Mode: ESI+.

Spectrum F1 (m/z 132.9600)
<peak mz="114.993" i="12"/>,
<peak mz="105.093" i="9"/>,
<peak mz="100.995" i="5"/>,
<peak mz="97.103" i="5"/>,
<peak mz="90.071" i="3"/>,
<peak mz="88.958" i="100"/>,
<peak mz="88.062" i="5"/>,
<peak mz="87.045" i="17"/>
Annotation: Reads as inorganic or metal-containing ion. This scan alone may not settle the call. Confidence 0.78. Elutes at 5.7 min.

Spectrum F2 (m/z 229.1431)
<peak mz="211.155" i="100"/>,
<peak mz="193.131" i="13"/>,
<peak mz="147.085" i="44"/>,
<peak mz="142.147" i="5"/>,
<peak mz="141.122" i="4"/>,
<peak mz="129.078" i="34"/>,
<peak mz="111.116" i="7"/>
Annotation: Tentative composition C12H21O4+. This scan alone may not settle the call. Much of the strong signal is not assigned to this ion. Elutes at 5.7 min.

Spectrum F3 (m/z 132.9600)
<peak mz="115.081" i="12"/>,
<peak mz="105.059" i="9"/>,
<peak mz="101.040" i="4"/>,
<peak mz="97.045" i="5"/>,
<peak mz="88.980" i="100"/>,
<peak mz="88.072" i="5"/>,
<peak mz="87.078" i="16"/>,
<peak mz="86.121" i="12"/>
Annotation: Reads as inorganic or metal-containing ion. This scan alone may not settle the call. Confidence 0.78. Elutes at 5.7 min.

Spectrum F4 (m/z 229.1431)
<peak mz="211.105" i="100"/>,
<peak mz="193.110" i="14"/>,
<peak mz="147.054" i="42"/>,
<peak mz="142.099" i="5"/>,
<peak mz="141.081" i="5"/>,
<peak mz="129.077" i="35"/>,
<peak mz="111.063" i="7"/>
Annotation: Tentative composition C12H21O4+. This scan alone may not settle the call. Much of the strong signal is not assigned to this ion. Elutes at 5.7 min.

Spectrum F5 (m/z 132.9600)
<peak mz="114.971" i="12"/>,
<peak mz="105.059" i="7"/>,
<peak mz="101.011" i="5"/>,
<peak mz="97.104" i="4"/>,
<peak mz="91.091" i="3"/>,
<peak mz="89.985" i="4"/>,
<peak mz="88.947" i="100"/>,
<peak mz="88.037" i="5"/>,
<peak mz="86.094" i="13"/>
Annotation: Reads as inorganic or metal-containing ion. This scan alone may not settle the call. Confidence 0.78. Elutes at 5.7 min.

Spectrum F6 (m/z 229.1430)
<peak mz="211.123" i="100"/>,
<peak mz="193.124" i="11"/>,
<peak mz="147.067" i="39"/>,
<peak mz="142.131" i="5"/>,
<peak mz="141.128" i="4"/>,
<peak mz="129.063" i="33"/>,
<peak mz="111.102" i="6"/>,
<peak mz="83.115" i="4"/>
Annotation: Tentative composition C12H21O4+. This scan alone may not settle the call. Much of the strong signal is not assigned to this ion. Elutes at 5.7 min.

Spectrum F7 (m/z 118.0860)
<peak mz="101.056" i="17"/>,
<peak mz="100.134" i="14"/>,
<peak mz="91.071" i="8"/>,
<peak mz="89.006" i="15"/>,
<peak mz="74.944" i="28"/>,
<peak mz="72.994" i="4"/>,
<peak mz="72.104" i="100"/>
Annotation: Tentative composition C5H12NO2+. Much of the strong signal is not assigned to this ion. Elutes at 5.7 min.

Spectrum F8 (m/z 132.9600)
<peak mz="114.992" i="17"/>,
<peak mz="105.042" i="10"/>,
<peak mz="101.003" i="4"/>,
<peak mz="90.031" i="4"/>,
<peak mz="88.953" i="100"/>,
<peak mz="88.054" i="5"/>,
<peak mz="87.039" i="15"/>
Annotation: Reads as inorganic or metal-containing ion. This scan alone may not settle the call. Confidence 0.78. Elutes at 5.8 min.

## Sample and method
Mass spectrometer: LTQ Orbitrap Velos (Thermo Scientific)
Run type: pooled QC
Study: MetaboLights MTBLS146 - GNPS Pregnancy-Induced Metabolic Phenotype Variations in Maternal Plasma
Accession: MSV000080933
